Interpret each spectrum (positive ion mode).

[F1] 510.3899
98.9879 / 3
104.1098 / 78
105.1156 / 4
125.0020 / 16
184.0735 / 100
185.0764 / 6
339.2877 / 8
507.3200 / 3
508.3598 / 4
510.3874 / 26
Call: Likely formula C26H56NO6P ([M+H]+, ion C26H57NO6P+). Likely class: Glycerophospholipids. This scan alone may not settle the call. RT = 6.6 min.
Peak assignments: 510.3874 = C26H57NO6P+ (precursor); 184.0735 = C5H15NO4P+

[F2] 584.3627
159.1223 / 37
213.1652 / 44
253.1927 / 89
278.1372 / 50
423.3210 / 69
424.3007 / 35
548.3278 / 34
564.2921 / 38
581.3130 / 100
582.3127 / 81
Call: Tentative composition C31H54NO7S+. This scan alone may not settle the call. RT = 5.4 min.
Peak assignments: 213.1652 = C16H21+

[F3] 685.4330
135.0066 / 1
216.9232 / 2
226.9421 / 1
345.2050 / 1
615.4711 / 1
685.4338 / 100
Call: Tentative composition C42H63NaO4P+. Another ion of the same compound would help confirm this. RT = 9.7 min

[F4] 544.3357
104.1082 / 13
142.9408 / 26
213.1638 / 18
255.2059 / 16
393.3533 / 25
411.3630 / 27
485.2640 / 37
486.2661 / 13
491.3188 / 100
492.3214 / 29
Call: Likely formula C26H52NO7P ([M+Na]+, ion C26H52NNaO7P+). Likely class: Glycerophospholipids. This scan alone may not settle the call. RT = 6.1 min.
Peak assignments: 491.3188 = C25H48O7P+; 485.2640 = C23H43NaO7P+; 104.1082 = C5H14NO+

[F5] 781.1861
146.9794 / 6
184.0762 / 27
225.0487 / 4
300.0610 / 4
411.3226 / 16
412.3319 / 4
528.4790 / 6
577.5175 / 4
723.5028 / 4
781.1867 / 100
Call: Likely siloxane background ion. This scan alone may not settle the call. RT = 8.9 min

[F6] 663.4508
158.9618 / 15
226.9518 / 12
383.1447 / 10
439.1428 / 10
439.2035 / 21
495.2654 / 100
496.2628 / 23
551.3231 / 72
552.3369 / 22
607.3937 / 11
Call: [M+H]+ of C42H63O4P, probably Tris(2,4-di-tert-butylphenyl)phosphate, CC(C)(C)c1ccc(OP(=O)(Oc2ccc(C(C)(C)C)cc2C(C)(C)C)Oc2ccc(C(C)(C)C)cc2C(C)(C)C)c(C(C)(C)C)c1. Likely class: Organic phosphoric acids and derivatives. RT = 9.8 min.
Peak assignments: 607.3937 = C38H56O4P+; 495.2654 = C30H40O4P+; 439.2035 = C26H32O4P+; 383.1447 = C22H24O4P+
Ranked candidates for C42H63O4P [M+H]+: Tris(2,4-di-tert-butylphenyl)phosphate, CC(C)(C)c1ccc(OP(=O)(Oc2ccc(C(C)(C)C)cc2C(C)(C)C)Oc2ccc(C(C)(C)C)cc2C(C)(C)C)c(C(C)(C)C)c1, p=0.81; other, p=0.19

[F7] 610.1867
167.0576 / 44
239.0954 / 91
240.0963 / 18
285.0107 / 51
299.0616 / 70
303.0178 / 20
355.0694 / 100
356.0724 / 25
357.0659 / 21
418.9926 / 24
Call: Likely siloxane background ion. RT = 9.7 min

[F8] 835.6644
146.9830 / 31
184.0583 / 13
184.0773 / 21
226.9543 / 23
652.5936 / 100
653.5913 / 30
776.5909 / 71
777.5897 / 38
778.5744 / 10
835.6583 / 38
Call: Probably SM 42:2;O2, C47H93N2O6P, as [M+Na]+. RT = 9.0 min.
Peak assignments: 835.6583 = C47H93N2NaO6P+ (precursor); 777.5897 = C43H83N2NaO6P+; 776.5909 = C44H84NNaO6P+; 184.0773 = C12H10NO+

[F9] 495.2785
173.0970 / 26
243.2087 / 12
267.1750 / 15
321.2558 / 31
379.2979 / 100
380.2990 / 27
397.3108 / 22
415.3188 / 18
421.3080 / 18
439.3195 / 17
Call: The ion is C27H43O6S+. RT = 5.4 min

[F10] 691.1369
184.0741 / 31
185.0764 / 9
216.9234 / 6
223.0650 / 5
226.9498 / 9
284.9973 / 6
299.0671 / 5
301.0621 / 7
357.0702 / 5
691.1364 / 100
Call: Likely inorganic or metal-containing ion. This scan alone may not settle the call. RT = 9.1 min

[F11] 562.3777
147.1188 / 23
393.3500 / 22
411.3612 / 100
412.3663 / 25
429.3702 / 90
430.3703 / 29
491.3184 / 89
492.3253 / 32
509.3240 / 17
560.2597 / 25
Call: Tentative composition C29H56NO7S+. This scan alone may not settle the call. RT = 6.1 min

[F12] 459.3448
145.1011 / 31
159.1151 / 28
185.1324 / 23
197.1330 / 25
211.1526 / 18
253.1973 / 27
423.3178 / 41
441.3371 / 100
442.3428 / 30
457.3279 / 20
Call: Tentative composition C29H47O4+. RT = 5.7 min.
Peak assignments: 441.3371 = C29H45O3+; 253.1973 = C19H25+; 197.1330 = C15H17+; 185.1324 = C14H17+; 145.1011 = C11H13+

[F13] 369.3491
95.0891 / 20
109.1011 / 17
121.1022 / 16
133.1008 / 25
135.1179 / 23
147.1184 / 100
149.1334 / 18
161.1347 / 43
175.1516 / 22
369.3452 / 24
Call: The ion is C27H45+. This scan alone may not settle the call. RT = 9.2 min.
Peak assignments: 149.1334 = C11H17+; 147.1184 = C11H15+; 135.1179 = C10H15+; 133.1008 = C10H13+; 121.1022 = C9H13+; 109.1011 = C8H13+

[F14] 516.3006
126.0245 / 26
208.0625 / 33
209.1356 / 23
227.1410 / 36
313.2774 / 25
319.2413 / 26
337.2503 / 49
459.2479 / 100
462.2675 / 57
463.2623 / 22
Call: The ion is C26H46NO7S+. Likely class: Steroids and steroid derivatives. RT = 5.9 min.
Peak assignments: 462.2675 = C26H40NO4S+; 337.2503 = C24H33O+; 319.2413 = C24H31+; 209.1356 = C13H21S+

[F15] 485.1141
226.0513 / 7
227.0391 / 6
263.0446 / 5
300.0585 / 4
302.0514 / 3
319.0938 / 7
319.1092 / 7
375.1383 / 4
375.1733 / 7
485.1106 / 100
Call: Tentative composition C23H21F3N2NaO3S+. Another ion of the same compound would help confirm this. RT = 7.0 min

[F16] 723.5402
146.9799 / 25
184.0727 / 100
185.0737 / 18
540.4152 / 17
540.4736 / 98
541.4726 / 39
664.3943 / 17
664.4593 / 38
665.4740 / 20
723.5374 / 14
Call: Tentative composition C39H77N2NaO6P+. RT = 8.1 min

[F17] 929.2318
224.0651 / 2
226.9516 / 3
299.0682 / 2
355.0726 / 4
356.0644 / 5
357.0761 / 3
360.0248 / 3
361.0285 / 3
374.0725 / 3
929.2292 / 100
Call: Likely siloxane background ion. This scan alone may not settle the call. RT = 9.7 min

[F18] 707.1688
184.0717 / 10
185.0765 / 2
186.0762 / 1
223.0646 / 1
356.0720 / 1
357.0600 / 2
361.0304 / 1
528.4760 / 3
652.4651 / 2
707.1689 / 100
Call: Likely siloxane background ion. This scan alone may not settle the call. RT = 8.5 min

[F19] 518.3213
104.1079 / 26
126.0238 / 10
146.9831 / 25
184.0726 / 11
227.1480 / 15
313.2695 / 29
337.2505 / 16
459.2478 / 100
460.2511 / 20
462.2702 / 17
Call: Likely formula C24H50NO7P ([M+Na]+, ion C24H50NNaO7P+). Likely class: Glycerophospholipids. RT = 5.9 min.
Peak assignments: 459.2478 = C21H41NaO7P+; 104.1079 = C5H14NO+

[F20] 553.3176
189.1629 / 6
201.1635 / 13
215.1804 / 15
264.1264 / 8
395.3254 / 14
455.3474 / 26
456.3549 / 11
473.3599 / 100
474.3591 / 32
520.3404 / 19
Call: Likely formula C28H50O7S ([M+Na]+, ion C28H50NaO7S+). RT = 5.7 min.
Peak assignments: 473.3599 = C28H50NaO4+; 455.3474 = C28H48NaO3+; 395.3254 = C26H44NaO+; 215.1804 = C16H23+

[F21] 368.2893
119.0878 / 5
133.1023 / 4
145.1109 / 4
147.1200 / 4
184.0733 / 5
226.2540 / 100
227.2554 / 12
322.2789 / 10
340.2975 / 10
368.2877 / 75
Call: Ranked ion formulas (unconfirmed): C20H38N3O3+ (53% of fragment height). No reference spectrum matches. RT = 5.7 min

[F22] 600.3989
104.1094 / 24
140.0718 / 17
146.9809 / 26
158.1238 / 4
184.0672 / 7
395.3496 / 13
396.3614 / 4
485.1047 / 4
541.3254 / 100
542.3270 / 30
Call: Tentatively the lipid LPC 22:1 (C30H60NO7P, [M+Na]+). RT = 7.1 min.
Peak assignments: 541.3254 = C27H51NaO7P+; 146.9809 = C2H5NaO4P+; 140.0718 = C7H10NO2+

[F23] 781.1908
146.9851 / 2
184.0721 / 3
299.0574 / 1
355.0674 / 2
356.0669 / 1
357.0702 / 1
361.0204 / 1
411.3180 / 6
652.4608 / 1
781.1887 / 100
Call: Likely siloxane background ion. This scan alone may not settle the call. RT = 8.9 min

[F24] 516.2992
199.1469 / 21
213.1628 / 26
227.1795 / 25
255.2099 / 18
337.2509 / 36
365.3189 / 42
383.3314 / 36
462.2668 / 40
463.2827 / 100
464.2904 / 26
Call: The ion is C26H46NO7S+. Likely class: Steroids and steroid derivatives. This scan alone may not settle the call. RT = 5.4 min.
Peak assignments: 462.2668 = C26H40NO4S+; 337.2509 = C24H33O+; 255.2099 = C19H27+; 227.1795 = C17H23+; 213.1628 = C16H21+; 199.1469 = C15H19+

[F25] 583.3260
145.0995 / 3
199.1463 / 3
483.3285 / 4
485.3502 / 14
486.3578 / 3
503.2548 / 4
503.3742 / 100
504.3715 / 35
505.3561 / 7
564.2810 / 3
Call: Tentative composition C29H52NaO8S+. Likely class: Steroids and steroid derivatives. RT = 5.6 min.
Peak assignments: 505.3561 = C28H50NaO6+; 503.3742 = C29H52NaO5+

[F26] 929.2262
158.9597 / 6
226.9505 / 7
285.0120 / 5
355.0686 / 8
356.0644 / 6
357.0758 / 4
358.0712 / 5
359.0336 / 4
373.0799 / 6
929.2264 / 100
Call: Likely siloxane background ion. This scan alone may not settle the call. RT = 9.6 min

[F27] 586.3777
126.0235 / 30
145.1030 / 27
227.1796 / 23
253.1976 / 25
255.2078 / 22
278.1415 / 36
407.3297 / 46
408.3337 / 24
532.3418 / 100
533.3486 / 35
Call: Likely formula C31H55NO7S ([M+H]+, ion C31H56NO7S+). Likely class: Steroids and steroid derivatives. RT = 5.5 min.
Peak assignments: 533.3486 = C28H53O7S+; 532.3418 = C31H50NO4S+; 407.3297 = C29H43O+; 227.1796 = C17H23+; 145.1030 = C11H13+; 126.0235 = C2H8NO3S+

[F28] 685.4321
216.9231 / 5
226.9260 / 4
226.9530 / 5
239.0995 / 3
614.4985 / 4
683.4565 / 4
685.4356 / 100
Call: Tentative composition C42H63NaO4P+. Another ion of the same compound would help confirm this. RT = 9.7 min

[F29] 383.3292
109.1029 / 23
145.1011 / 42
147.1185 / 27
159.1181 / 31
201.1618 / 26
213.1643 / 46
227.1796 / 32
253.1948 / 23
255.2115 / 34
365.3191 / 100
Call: Likely formula C27H46O3 ([M+H-2H2O]+, ion C27H43O+). RT = 5.9 min.
Peak assignments: 365.3191 = C27H41+; 255.2115 = C19H27+; 253.1948 = C19H25+; 227.1796 = C17H23+; 213.1643 = C16H21+; 159.1181 = C12H15+; 147.1185 = C11H15+; 145.1011 = C11H13+; 109.1029 = C8H13+
Ranked candidates for C27H46O3 [M+H-2H2O]+: CC(C)=CCCC(C)C1CCC2C3C(O)CC4CC(O)CCC4(C)C3CC(O)C12C, p=0.11; other, p=0.89

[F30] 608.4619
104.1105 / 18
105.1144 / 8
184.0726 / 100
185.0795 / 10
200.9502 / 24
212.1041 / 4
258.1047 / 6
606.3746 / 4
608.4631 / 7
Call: Probably LPC 24:0, C32H66NO7P, as [M+H]+. RT = 8.5 min.
Peak assignments: 608.4631 = C32H67NO7P+ (precursor); 212.1041 = C7H19NO4P+; 185.0795 = C9H13O4+; 184.0726 = C5H15NO4P+

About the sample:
Source given for the study: animalia
Acquired on: maXis
Preparation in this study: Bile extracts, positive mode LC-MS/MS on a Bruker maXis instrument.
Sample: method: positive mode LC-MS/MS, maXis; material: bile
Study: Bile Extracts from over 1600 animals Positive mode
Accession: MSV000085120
